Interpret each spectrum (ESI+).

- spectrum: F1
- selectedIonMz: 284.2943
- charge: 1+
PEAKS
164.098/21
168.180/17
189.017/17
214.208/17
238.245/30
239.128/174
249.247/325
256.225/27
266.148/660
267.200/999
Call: Ion formula probably C18H38NO+. Much of the strong signal is not assigned to this ion. Elutes at 0.4 min.

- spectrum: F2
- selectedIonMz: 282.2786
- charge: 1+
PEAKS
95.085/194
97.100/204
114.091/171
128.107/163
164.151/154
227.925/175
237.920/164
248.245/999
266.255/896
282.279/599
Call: Composition C18H36NO+; not identified further. Much of the strong signal is not assigned to this ion. Elutes at 1.2 min.

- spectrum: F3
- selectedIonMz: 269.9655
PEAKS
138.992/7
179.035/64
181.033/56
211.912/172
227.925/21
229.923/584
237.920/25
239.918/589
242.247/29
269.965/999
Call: Reads as inorganic or metal-containing ion. Elutes at 2.0 min.

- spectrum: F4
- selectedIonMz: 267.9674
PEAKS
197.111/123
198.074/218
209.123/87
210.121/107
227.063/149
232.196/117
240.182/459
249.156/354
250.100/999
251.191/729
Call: Reads as inorganic or metal-containing ion. This scan alone may not settle the call. Elutes at 1.5 min.

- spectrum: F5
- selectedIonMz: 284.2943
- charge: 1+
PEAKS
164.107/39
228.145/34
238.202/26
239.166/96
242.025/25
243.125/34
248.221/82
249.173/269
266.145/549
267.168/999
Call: Ion formula probably C18H38NO+. Much of the strong signal is not assigned to this ion. Elutes at 1.2 min.

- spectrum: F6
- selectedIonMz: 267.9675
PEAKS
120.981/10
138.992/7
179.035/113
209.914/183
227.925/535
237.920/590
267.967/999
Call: Reads as inorganic or metal-containing ion. Elutes at 0.1 min.

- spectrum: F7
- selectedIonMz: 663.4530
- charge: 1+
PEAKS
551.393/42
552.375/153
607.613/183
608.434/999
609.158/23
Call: [M+H]+ of C42H63O4P, probably Tris(2,4-di-tert-butylphenyl)phosphate, CC(C)(C)c1ccc(OP(=O)(Oc2ccc(C(C)(C)C)cc2C(C)(C)C)Oc2ccc(C(C)(C)C)cc2C(C)(C)C)c(C(C)(C)C)c1. Likely class: Organic phosphoric acids and derivatives. This scan alone may not settle the call. Elutes at 0.5 min.
Ranked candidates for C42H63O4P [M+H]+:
Tris(2,4-di-tert-butylphenyl)phosphate, CC(C)(C)c1ccc(OP(=O)(Oc2ccc(C(C)(C)C)cc2C(C)(C)C)Oc2ccc(C(C)(C)C)cc2C(C)(C)C)c(C(C)(C)C)c1: 77%
other: 23%
Peaks:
608.434: C39H61O3P+•

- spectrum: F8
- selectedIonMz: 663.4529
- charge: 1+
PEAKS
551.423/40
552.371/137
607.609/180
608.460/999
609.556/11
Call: Composition C42H64O4P+; not identified further. This scan alone may not settle the call. Much of the strong signal is not assigned to this ion. Elutes at 1.1 min.

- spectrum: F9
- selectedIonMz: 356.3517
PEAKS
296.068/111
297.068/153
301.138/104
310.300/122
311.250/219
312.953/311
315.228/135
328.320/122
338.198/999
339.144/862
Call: Ion formula probably C22H46NO2+. Much of the strong signal is not assigned to this ion. Elutes at 1.7 min.

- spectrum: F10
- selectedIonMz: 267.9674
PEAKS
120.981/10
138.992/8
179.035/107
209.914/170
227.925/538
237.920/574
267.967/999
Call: Reads as inorganic or metal-containing ion. Elutes at 1.1 min.

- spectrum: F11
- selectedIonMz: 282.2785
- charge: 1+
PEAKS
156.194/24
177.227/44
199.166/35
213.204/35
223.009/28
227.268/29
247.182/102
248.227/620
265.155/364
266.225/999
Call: Ion formula probably C18H36NO+. Much of the strong signal is not assigned to this ion. Elutes at 0.8 min.

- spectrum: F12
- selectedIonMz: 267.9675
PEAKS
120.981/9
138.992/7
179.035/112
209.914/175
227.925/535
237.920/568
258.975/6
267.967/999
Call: Reads as inorganic or metal-containing ion. Elutes at 0.5 min.

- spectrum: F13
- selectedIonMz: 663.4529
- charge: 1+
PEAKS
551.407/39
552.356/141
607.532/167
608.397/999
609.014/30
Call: [M+H]+ of C42H63O4P, probably Tris(2,4-di-tert-butylphenyl)phosphate, CC(C)(C)c1ccc(OP(=O)(Oc2ccc(C(C)(C)C)cc2C(C)(C)C)Oc2ccc(C(C)(C)C)cc2C(C)(C)C)c(C(C)(C)C)c1. Likely class: Organic phosphoric acids and derivatives. This scan alone may not settle the call. Elutes at 1.5 min.
Ranked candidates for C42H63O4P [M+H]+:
Tris(2,4-di-tert-butylphenyl)phosphate, CC(C)(C)c1ccc(OP(=O)(Oc2ccc(C(C)(C)C)cc2C(C)(C)C)Oc2ccc(C(C)(C)C)cc2C(C)(C)C)c(C(C)(C)C)c1: 77%
other: 23%
Peaks:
608.397: C38H57O4P+•

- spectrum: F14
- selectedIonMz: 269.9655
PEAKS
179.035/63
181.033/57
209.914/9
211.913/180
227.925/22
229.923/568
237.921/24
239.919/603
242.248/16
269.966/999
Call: Reads as inorganic or metal-containing ion. Elutes at 0.7 min.

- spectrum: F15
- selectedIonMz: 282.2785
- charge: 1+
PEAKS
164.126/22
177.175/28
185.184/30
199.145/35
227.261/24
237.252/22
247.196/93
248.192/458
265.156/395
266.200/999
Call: Ion formula probably C18H36NO+. This scan alone may not settle the call. Much of the strong signal is not assigned to this ion. Elutes at 0.4 min.

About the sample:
Source given for the study: soil microbial community
Instrument: LTQ Orbitrap Velos Pro
Sample: material: arid grassland soil; treatment: rewetting with water to 19% gravimetric water; time: 30 min after wet-up; method: LC-MS/MS positive mode, reversed-phase lipidomics
Project: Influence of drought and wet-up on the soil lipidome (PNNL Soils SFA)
Keywords: soil lipidomics, drought, wet-up
